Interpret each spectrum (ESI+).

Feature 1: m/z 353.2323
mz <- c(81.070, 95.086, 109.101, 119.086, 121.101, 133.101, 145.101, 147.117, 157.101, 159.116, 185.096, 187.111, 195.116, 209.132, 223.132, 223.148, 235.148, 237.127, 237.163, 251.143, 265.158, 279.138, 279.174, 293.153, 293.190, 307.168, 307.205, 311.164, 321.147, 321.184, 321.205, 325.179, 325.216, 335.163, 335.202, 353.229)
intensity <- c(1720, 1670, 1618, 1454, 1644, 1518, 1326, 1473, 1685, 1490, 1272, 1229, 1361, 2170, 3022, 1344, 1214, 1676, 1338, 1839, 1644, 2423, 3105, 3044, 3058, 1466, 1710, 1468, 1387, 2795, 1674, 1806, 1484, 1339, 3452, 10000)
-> Tentative composition C20H33O5+. RT 12.4 min.

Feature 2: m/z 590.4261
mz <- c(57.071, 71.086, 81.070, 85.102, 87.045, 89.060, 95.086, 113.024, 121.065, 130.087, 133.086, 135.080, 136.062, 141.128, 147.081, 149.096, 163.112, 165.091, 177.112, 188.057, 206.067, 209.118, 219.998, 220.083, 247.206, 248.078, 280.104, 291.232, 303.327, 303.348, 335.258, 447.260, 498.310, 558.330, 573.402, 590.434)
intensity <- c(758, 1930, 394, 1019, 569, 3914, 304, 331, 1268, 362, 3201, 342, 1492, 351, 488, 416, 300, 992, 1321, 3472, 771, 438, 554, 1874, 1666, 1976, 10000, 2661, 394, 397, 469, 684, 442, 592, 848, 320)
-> Tentative composition C31H60NO9+. Confidence 0.76. RT 12.5 min.
Assigned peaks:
57.071: C4H9+
71.086: C5H11+
85.102: C6H13+
87.045: C4H7O2+
121.065: C8H9O+
147.081: C10H11O+
149.096: C10H13O+
165.091: C10H13O2+
188.057: C7H10NO5+
206.067: C7H12NO6+
209.118: C12H17O3+
220.083: C8H14NO6+
247.206: C17H27O+
248.078: C9H14NO7+
280.104: C10H18NO8+
447.260: C22H39O9+
573.402: C31H57O9+
590.434: C31H60NO9+ precursor

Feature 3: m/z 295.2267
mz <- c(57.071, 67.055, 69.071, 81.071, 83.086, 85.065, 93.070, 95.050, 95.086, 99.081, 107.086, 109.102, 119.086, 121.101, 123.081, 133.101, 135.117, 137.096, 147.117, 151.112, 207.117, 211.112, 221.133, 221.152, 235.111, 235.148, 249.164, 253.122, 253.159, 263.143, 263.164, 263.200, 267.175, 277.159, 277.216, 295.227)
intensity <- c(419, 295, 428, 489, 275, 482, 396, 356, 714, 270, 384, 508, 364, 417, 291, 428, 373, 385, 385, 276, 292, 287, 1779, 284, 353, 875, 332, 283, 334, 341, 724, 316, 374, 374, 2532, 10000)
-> Tentative composition C18H31O3+. Confidence 0.89. RT 12.4 min.
Assigned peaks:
57.071: C4H9+
67.055: C5H7+
69.071: C5H9+
81.071: C6H9+
83.086: C6H11+
85.065: C5H9O+
93.070: C7H9+
95.050: C6H7O+
95.086: C7H11+
99.081: C6H11O+
107.086: C8H11+
109.102: C8H13+
119.086: C9H11+
121.101: C9H13+
123.081: C8H11O+
133.101: C10H13+
135.117: C10H15+
137.096: C9H13O+
147.117: C11H15+
151.112: C10H15O+
277.216: C18H29O2+
295.227: C18H31O3+ precursor

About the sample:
Listed for the study as a whole: Synechococcus, environmental samples
Instrument: Orbitrap QExactive HF
Preparation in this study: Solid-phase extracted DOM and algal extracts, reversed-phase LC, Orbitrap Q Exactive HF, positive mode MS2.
Material: mixture of algal extract and marine DOM
Project: DOM Interlab-LCMS 2021 - lab15
MassIVE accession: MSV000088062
